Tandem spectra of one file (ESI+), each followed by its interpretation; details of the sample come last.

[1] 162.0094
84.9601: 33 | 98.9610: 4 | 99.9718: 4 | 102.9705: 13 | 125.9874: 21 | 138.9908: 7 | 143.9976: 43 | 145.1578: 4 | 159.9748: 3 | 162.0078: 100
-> Reads as inorganic or metal-containing ion. (p = 0.80). RT 601 s.

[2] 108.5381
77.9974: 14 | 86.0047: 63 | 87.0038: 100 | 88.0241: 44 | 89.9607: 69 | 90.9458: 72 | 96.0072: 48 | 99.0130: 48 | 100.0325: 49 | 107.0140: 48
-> Reads as inorganic or metal-containing ion. This scan alone may not settle the call. (p = 0.72). RT 600 s.

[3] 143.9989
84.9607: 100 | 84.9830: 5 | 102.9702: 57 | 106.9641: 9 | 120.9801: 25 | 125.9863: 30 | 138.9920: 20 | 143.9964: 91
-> Reads as inorganic or metal-containing ion. (p = 0.80). RT 600 s.

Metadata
Species: Homo sapiens
Instrument: maXis
This injection: method: C18 reverse phase, ESI positive, maXis; material: facial skin swab; clinical group: healthy; extract: ethanol-water 1:1
Data set: Shiseido skin samples
Tags: skin, beauty products
Accession: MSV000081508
